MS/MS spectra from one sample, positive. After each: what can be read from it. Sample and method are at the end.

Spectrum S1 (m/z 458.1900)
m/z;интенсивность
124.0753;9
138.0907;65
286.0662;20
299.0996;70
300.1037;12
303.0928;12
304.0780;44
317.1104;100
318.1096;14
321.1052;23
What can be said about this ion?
Ion formula probably C23H28N3O7+. Elutes at 3.5 min.
Peak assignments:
- m/z 321.1052 C15H17N2O6+
- m/z 318.1096 C20H16NO3+
- m/z 317.1104 C16H17N2O5+
- m/z 304.0780 C15H14NO6+
- m/z 299.0996 C16H15N2O4+
- m/z 286.0662 C10H12N3O7+
- m/z 138.0907 C8H12NO+
- m/z 124.0753 C7H10NO+

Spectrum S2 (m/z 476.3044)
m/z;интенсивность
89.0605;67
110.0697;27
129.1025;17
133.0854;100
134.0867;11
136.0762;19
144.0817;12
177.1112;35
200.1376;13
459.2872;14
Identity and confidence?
Likely decaethylene glycol, OCCOCCOCCOCCOCCOCCOCCOCCOCCOCCO (C20H42O11, [M+NH4]+). Class: Organooxygen compounds. Elutes at 3.3 min.
Peak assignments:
- m/z 177.1112 C8H17O4+ (*CCOCCOCCOCCO)
- m/z 133.0854 C6H13O3+ (*CCOCCOCCO)
- m/z 89.0605 C4H9O2+ (*CCOCCO)
Chance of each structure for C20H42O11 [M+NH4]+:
- decaethylene glycol, OCCOCCOCCOCCOCCOCCOCCOCCOCCOCCO, p=0.81
- none of these, p=0.19

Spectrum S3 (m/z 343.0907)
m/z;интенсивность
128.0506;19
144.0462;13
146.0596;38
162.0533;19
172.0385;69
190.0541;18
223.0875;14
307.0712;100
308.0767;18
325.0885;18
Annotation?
Ion C17H15N2O6+, likely [M+H]+ of C17H14N2O6; structure open. A better scan would help confirm this. Elutes at 3.7 min.
Peak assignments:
- m/z 307.0712 C17H11N2O4+ (loss of 2 H2O)
- m/z 172.0385 C10H6NO2+
- m/z 162.0533 C9H8NO2+
- m/z 146.0596 C9H8NO+

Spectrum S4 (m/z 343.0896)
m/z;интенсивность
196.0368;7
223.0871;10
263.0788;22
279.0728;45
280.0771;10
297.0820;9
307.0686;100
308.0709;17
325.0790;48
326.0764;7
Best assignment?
Ion C17H15N2O6+, likely [M+H]+ of C17H14N2O6; structure open. Elutes at 3.0 min.
Peak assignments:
- m/z 325.0790 C17H13N2O5+ (loss of H2O)
- m/z 307.0686 C17H11N2O4+ (loss of 2 H2O)
- m/z 279.0728 C13H13NO6+•
- m/z 263.0788 C16H11N2O2+ (loss of CH4O4)
- m/z 223.0871 C14H11N2O+

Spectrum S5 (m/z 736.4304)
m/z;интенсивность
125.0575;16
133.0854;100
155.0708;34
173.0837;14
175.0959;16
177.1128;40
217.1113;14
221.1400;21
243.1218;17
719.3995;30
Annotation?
Ion formula probably C32H66NO17+. Elutes at 3.7 min.
Peak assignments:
- m/z 719.3995 C32H63O17+ (loss of NH3)
- m/z 243.1218 C12H19O5+
- m/z 221.1400 C13H19NO2+•
- m/z 177.1128 C11H15NO+•
- m/z 175.0959 C8H15O4+
- m/z 173.0837 C11H11NO+•
- m/z 155.0708 C8H11O3+
- m/z 133.0854 C6H13O3+

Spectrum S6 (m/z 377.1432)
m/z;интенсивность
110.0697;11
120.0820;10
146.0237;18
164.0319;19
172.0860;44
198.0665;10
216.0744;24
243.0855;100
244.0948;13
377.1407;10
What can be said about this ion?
[M+H]+ of C17H20N4O6; best candidate, uncertain: Riboflavin, Cc1cc2nc3c(=O)[nH]c(=O)nc-3n(CC(O)C(O)C(O)CO)c2cc1C. Class: Pteridines and derivatives. Elutes at 3.2 min.
Peak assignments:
- m/z 377.1407 C17H21N4O6+ (precursor)
- m/z 244.0948 C14H14NO3+
- m/z 216.0744 C11H10N3O2+
- m/z 172.0860 C10H10N3+
- m/z 110.0697 C5H8N3+
Chance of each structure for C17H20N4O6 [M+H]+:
- Riboflavin, Cc1cc2nc3c(=O)[nH]c(=O)nc-3n(CC(O)C(O)C(O)CO)c2cc1C, p=0.68
- Cc1cc2nc(-c3nnco3)c(=O)n(CC(O)C(O)C(O)CO)c2cc1C, p=0.08
- Cc1cc2nc3c(=O)[nH]c(=O)[nH]c3nc2cc1CCC(O)C(O)C(O)CO, p=0.04
- Cc1cc2nc3[nH]c(=O)n(CC(O)C(O)C(O)CO)c(=O)c3nc2cc1C, p=0.04
- none of these, p=0.16

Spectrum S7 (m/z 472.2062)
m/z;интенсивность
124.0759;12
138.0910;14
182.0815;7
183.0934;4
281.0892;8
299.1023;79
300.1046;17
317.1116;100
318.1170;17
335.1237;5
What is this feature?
Ion formula probably C24H30N3O7+. Elutes at 3.8 min.
Peak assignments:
- m/z 317.1116 C16H17N2O5+
- m/z 299.1023 C16H15N2O4+
- m/z 281.0892 C16H13N2O3+
- m/z 182.0815 C9H12NO3+
- m/z 138.0910 C8H12NO+
- m/z 124.0759 C7H10NO+

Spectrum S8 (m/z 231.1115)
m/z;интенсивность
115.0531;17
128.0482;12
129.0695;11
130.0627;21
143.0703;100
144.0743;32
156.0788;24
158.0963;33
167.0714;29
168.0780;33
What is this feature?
Ion formula C13H15N2O2+; adduct and structure open. A better scan would help confirm this. Some main peaks are unassigned, so the spectrum may be mixed. Elutes at 3.0 min.

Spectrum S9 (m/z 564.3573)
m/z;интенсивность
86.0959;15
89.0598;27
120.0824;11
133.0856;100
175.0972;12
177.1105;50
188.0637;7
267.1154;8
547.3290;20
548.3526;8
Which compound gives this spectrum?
Likely dodecaethylene glycol, OCCOCCOCCOCCOCCOCCOCCOCCOCCOCCOCCOCCO (C24H50O13, [M+NH4]+). Class: Organooxygen compounds. Elutes at 3.5 min.
Peak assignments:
- m/z 547.3290 C24H51O13+ (loss of NH3)
- m/z 177.1105 C8H17O4+ (*CCOCCOCCOCCO)
- m/z 175.0972 C11H13NO+•
- m/z 133.0856 C6H13O3+ (*CCOCCOCCO)
- m/z 89.0598 C4H9O2+ (*CCOCCO)
Chance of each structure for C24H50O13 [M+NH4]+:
- dodecaethylene glycol, OCCOCCOCCOCCOCCOCCOCCOCCOCCOCCOCCOCCO, p=0.81
- none of these, p=0.19

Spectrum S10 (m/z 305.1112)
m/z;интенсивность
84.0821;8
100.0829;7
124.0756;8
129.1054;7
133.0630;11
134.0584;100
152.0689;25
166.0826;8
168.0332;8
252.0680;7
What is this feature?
Ion C15H17N2O5+, likely [M+H]+ of C15H16N2O5; structure open. Elutes at 2.7 min.
Peak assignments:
- m/z 152.0689 C8H10NO2+
- m/z 134.0584 C8H8NO+
- m/z 133.0630 C9H9O+
- m/z 124.0756 C7H10NO+

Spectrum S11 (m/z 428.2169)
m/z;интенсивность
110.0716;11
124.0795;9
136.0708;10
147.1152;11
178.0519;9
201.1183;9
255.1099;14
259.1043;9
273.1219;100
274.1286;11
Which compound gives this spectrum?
Ion formula probably C23H30N3O5+. Elutes at 3.1 min.
Peak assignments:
- m/z 274.1286 C15H18N2O3+•
- m/z 273.1219 C15H17N2O3+
- m/z 255.1099 C15H15N2O2+
- m/z 147.1152 C11H15+
- m/z 136.0708 C3H10N3O3+
- m/z 110.0716 C5H8N3+

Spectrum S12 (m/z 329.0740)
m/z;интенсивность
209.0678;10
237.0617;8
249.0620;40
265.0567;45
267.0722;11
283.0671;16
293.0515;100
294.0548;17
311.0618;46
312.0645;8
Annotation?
Ion C16H13N2O6+, likely [M+H]+ of C16H12N2O6; structure open. Elutes at 2.7 min.

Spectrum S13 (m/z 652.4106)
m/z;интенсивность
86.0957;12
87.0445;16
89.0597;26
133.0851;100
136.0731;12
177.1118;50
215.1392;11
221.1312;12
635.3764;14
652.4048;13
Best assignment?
[M+NH4]+ of C28H58O15; best candidate, uncertain: HO-PEG14-OH, OCCOCCOCCOCCOCCOCCOCCOCCOCCOCCOCCOCCOCCOCCO. Class: Organooxygen compounds. Elutes at 3.6 min.
Peak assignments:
- m/z 652.4048 C28H62NO15+ (precursor)
- m/z 221.1312 C17H17+
- m/z 177.1118 C8H17O4+
- m/z 133.0851 C6H13O3+
- m/z 89.0597 C4H9O2+
- m/z 87.0445 C4H7O2+
Chance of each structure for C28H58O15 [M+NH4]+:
- HO-PEG14-OH, OCCOCCOCCOCCOCCOCCOCCOCCOCCOCCOCCOCCOCCOCCO, p=0.63
- none of these, p=0.37

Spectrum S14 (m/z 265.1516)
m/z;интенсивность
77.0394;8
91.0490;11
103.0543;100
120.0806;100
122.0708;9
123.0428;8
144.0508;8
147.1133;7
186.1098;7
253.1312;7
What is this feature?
Ion C14H21N2O3+, likely [M+H]+ of C14H20N2O3; structure open. Class: Carboxylic acids and derivatives. Elutes at 2.8 min.
Peak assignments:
- m/z 147.1133 C6H15N2O2+
- m/z 123.0428 C7H7O2+
- m/z 120.0806 C8H10N+
- m/z 103.0543 C8H7+
- m/z 91.0490 C2H7N2O2+
- m/z 77.0394 C6H5+

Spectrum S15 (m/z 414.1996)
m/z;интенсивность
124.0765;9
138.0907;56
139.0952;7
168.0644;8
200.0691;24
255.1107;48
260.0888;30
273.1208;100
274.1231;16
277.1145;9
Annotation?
Ion formula probably C22H28N3O5+. A better scan would help confirm this. Elutes at 3.4 min.
Peak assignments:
- m/z 273.1208 C15H17N2O3+
- m/z 260.0888 C14H14NO4+
- m/z 255.1107 C15H15N2O2+
- m/z 200.0691 C12H10NO2+
- m/z 168.0644 C8H10NO3+
- m/z 138.0907 C8H12NO+

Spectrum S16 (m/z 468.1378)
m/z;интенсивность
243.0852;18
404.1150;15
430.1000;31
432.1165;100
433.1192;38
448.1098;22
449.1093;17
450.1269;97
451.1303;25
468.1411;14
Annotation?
Mass differences fit H2O to 450.1269, 2 H2O to 432.1165. Ranked ion formulas (unconfirmed): C20H23FN3O9+ 0.19. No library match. Elutes at 3.9 min.

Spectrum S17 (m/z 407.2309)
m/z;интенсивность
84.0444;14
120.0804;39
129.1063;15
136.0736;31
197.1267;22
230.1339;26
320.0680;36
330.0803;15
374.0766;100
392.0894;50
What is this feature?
Low-mass fragments fit 120.0804 C8H10N+, 84.0444 C4H6NO+. Possible markers: 120.0804 (phenylalanine immonium). No confident formula. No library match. Elutes at 3.6 min.

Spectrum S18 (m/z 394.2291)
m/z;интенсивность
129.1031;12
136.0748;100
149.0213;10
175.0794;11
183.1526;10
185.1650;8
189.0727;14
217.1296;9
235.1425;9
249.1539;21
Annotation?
Ion formula probably C20H32N3O5+. Elutes at 3.4 min.
Peak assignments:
- m/z 235.1425 C13H19N2O2+
- m/z 185.1650 C10H21N2O+
- m/z 136.0748 C8H10NO+
Chance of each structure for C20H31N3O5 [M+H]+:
- Tyr-Leu-Val, CC(C)CC(NC(=O)C(N)Cc1ccc(O)cc1)C(=O)NC(C(=O)O)C(C)C, p=0.10
- Tyr-Val-Leu, CC(C)CC(NC(=O)C(NC(=O)C(N)Cc1ccc(O)cc1)C(C)C)C(=O)O, p=0.06
- Tyr-Val-Ile, CCC(C)C(NC(=O)C(NC(=O)C(N)Cc1ccc(O)cc1)C(C)C)C(=O)O, p=0.05
- Tyr-Ile-Val, CCC(C)C(NC(=O)C(N)Cc1ccc(O)cc1)C(=O)NC(C(=O)O)C(C)C, p=0.03
- none of these, p=0.76

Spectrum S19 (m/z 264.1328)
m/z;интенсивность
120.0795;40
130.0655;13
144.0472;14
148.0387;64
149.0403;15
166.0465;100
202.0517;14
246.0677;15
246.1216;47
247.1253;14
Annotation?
Mass differences fit H2O to 246.1216. Low-mass fragments fit 130.0655 C9H8N+. No confident formula. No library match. Elutes at 2.7 min.

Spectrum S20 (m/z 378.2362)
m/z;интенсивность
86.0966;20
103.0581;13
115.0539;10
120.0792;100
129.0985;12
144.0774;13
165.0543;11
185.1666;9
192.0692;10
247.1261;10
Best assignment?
Ion C20H32N3O4+, likely [M+H]+ of C20H31N3O4; structure open. Elutes at 3.8 min.
Peak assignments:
- m/z 165.0543 C9H9O3+
- m/z 120.0792 C8H10N+
- m/z 115.0539 C9H7+
- m/z 86.0966 C5H12N+
Chance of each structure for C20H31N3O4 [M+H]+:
- Phe-Leu-Val, CC(C)CC(NC(=O)C(N)Cc1ccccc1)C(=O)NC(C(=O)O)C(C)C, p=0.05
- Phe-Ile-Val, CCC(C)C(NC(=O)C(N)Cc1ccccc1)C(=O)NC(C(=O)O)C(C)C, p=0.05
- Leu-Phe-Val, CC(C)CC(N)C(=O)NC(Cc1ccccc1)C(=O)NC(C(=O)O)C(C)C, p=0.05
- COC(=O)C(C)(C)NC(=O)C(CC(C)C)NC(=O)C(N)Cc1ccccc1 (in silico), p=0.03
- none of these, p=0.82

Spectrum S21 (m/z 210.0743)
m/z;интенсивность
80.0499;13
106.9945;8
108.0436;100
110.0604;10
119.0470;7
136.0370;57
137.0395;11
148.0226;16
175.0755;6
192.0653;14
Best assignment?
Ion formula probably C10H12NO4+. This spectrum alone may not be enough to confirm it. Elutes at 3.4 min.
Peak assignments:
- m/z 192.0653 C10H10NO3+ (loss of H2O)
- m/z 110.0604 C6H8NO+
- m/z 108.0436 C6H6NO+
- m/z 80.0499 C5H6N+
Chance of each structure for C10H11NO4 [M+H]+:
- 2-hydroxy-5-(propanoylamino)benzoic acid, CCC(=O)Nc1ccc(O)c(C(=O)O)c1, p=0.38
- none of these, p=0.62

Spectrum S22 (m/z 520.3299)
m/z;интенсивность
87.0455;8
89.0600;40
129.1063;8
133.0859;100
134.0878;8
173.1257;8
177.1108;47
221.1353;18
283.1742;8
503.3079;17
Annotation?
Likely undecaethylene glycol, OCCOCCOCCOCCOCCOCCOCCOCCOCCOCCOCCO (C22H46O12, [M+NH4]+). Class: Organooxygen compounds. Elutes at 3.4 min.
Peak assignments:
- m/z 283.1742 C12H27O7+ (*OCCOCCOCCOCCOCCOCCO)
- m/z 177.1108 C8H17O4+ (*CCOCCOCCOCCO)
- m/z 133.0859 C6H13O3+ (*CCOCCOCCO)
- m/z 89.0600 C4H9O2+ (*CCOCCO)
Chance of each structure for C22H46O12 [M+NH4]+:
- undecaethylene glycol, OCCOCCOCCOCCOCCOCCOCCOCCOCCOCCOCCO, p=0.78
- none of these, p=0.22

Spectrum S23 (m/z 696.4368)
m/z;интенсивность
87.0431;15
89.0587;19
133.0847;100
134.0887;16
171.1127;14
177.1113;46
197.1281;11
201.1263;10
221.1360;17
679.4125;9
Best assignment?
[M+NH4]+ of C30H62O16; a weak lead is HO-PEG15-OH, OCCOCCOCCOCCOCCOCCOCCOCCOCCOCCOCCOCCOCCOCCOCCO or something close to it. Elutes at 3.7 min.
Peak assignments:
- m/z 679.4125 C30H63O16+ (loss of NH3)
- m/z 221.1360 C10H21O5+
- m/z 201.1263 C14H17O+
- m/z 177.1113 C8H17O4+
- m/z 133.0847 C6H13O3+
- m/z 89.0587 C4H9O2+
- m/z 87.0431 C4H7O2+
Chance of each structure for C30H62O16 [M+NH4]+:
- HO-PEG15-OH, OCCOCCOCCOCCOCCOCCOCCOCCOCCOCCOCCOCCOCCOCCOCCO, p=0.47
- none of these, p=0.53

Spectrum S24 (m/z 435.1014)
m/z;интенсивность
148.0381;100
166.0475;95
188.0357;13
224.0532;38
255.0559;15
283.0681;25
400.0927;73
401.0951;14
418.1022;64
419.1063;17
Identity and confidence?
Ion formula probably C19H19N2O10+. A better scan would help confirm this. Elutes at 3.7 min.
Peak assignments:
- m/z 283.0681 C15H11N2O4+
- m/z 224.0532 C10H10NO5+
- m/z 148.0381 C8H6NO2+

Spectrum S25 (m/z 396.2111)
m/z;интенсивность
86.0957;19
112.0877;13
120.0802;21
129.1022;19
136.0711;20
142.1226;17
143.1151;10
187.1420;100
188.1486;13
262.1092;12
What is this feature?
Low-mass fragments fit 142.1226 C8H16NO+, 129.1022 C6H13N2O+, 120.0802 C8H10N+, 86.0957 C5H12N+. Possible markers: 120.0802 (phenylalanine immonium), 86.0957 (leucine or isoleucine immonium). No confident formula. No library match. Elutes at 3.1 min.

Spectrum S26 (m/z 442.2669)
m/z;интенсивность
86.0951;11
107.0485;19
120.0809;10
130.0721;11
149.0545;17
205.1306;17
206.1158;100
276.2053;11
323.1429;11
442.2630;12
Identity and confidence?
Ion C25H36N3O4+, likely [M+H]+ of C25H35N3O4; structure open. Class: Phenols. A better scan would help confirm this. Elutes at 3.5 min.
Peak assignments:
- m/z 442.2630 C25H36N3O4+ (precursor)
- m/z 276.2053 C16H26N3O+
- m/z 206.1158 C12H16NO2+
- m/z 149.0545 C4H9N2O4+
- m/z 120.0809 C8H10N+
- m/z 107.0485 C7H7O+
- m/z 86.0951 C5H12N+
Chance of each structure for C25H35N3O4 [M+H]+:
- NCCCCN(CCCNC(=O)CCc1ccc(O)cc1)C(=O)CCc1ccc(O)cc1 (in silico), p=0.11
- O=C(CCc1ccc(O)cc1)NCCCCNCCCNC(=O)CCc1ccc(O)cc1 (in silico), p=0.04
- none of these, p=0.85

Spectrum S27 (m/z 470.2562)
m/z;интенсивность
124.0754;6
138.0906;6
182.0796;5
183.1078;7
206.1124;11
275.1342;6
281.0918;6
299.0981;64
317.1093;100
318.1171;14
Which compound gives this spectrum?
Ion formula probably C21H36N5O7+. A better scan would help confirm this. Elutes at 3.6 min.
Peak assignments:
- m/z 318.1171 C11H18N4O7+•
- m/z 317.1093 C11H17N4O7+
- m/z 299.0981 C11H15N4O6+
- m/z 275.1342 C10H19N4O5+
- m/z 206.1124 C7H16N3O4+
- m/z 183.1078 C4H15N4O4+
- m/z 182.0796 C9H12NO3+
- m/z 138.0906 C8H12NO+
- m/z 124.0754 C7H10NO+

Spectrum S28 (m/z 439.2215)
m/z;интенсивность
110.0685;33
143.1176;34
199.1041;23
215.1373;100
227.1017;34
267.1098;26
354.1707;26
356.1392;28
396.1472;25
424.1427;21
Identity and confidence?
No confident formula. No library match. Elutes at 2.8 min.

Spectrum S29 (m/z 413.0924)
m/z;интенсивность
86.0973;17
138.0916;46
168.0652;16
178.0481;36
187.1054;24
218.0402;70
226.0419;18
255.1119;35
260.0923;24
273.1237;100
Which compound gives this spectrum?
[2M+Na]+ of C9H9NO4; best candidate, uncertain: N-Acetyl Mesalazine, CC(=O)Nc1ccc(O)c(C(=O)O)c1. Another ion of the same compound would help confirm this. Elutes at 3.0 min.
Peak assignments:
- m/z 273.1237 C15H17N2O3+
- m/z 260.0923 C14H14NO4+
- m/z 255.1119 C15H15N2O2+
- m/z 218.0402 C9H9NNaO4+
- m/z 178.0481 C9H8NO3+
- m/z 168.0652 C8H10NO3+
- m/z 138.0916 C8H12NO+

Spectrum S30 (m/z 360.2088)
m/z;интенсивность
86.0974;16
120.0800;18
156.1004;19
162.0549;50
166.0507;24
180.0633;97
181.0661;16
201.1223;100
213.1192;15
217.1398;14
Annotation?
Low-mass fragments fit 120.0800 C8H10N+. Possible markers: 120.0800 (phenylalanine immonium). No confident formula. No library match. Elutes at 3.5 min.

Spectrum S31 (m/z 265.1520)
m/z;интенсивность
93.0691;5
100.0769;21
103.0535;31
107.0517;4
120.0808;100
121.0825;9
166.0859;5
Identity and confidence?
[M+H]+ of C14H20N2O3; a weak lead is Phenylalanylvaline, CC(C)C(NC(=O)C(N)Cc1ccccc1)C(=O)O or something close to it. Class: Carboxylic acids and derivatives. Elutes at 0.9 min.
Peak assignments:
- m/z 166.0859 C9H12NO2+ (loss of C5H9NO)
- m/z 120.0808 C8H10N+
- m/z 103.0535 C8H7+
- m/z 93.0691 C7H9+
Chance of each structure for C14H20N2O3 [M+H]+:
- Phenylalanylvaline, CC(C)C(NC(=O)C(N)Cc1ccccc1)C(=O)O, p=0.60
- none of these, p=0.40

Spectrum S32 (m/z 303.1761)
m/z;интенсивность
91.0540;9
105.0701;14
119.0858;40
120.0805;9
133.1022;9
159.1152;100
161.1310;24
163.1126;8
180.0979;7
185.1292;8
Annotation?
Ion formula probably C15H27O6+. A better scan would help confirm this. Elutes at 3.6 min.
Peak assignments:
- m/z 161.1310 C12H17+
- m/z 159.1152 C12H15+
- m/z 119.0858 C9H11+
- m/z 105.0701 C8H9+
- m/z 91.0540 C7H7+

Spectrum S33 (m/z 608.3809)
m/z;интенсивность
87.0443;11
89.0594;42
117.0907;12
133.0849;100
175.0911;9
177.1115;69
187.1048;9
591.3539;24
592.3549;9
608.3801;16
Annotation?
Likely HO-PEG13-OH, OCCOCCOCCOCCOCCOCCOCCOCCOCCOCCOCCOCCOCCO (C26H54O14, [M+NH4]+). Class: Organooxygen compounds. Elutes at 3.6 min.
Peak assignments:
- m/z 608.3801 C26H58NO14+ (precursor)
- m/z 591.3539 C26H55O14+ (loss of NH3)
- m/z 177.1115 C8H17O4+ (*CCOCCOCCOCCO)
- m/z 133.0849 C6H13O3+ (*CCOCCOCCO)
- m/z 117.0907 C6H13O2+
- m/z 89.0594 C4H9O2+ (*CCOCCO)
- m/z 87.0443 C4H7O2+
Chance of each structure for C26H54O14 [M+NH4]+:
- HO-PEG13-OH, OCCOCCOCCOCCOCCOCCOCCOCCOCCOCCOCCOCCOCCO, p=0.78
- none of these, p=0.22

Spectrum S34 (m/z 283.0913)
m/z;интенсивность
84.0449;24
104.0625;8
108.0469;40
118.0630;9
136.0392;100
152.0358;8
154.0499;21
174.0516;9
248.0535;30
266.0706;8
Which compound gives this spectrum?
Ion C12H15N2O6+, likely [M+H]+ of C12H14N2O6; structure open. Class: Carboxylic acids and derivatives. Elutes at 1.4 min.
Peak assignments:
- m/z 248.0535 C12H10NO5+ (loss of H2O + NH3)
- m/z 154.0499 C7H8NO3+
- m/z 136.0392 C7H6NO2+
- m/z 84.0449 C4H6NO+

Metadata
The study covers: Homo sapiens, Bacteria
Mass spectrometer: Orbitrap Fusion
Preparation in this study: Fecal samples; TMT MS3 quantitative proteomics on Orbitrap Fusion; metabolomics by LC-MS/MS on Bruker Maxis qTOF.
Study design: Fecal samples from patients with ulcerative colitis of varying endoscopic severity were profiled by metabolomics and TMT metaproteomics. The design compares severity groups (UC 1 to 5) based on clinical endoscopic scores.
Project: UC Severity Multiomics MSV000082094
Keywords: Ulcerative Colitis, Metaproteomics, Quantitative Proteomics
Accession: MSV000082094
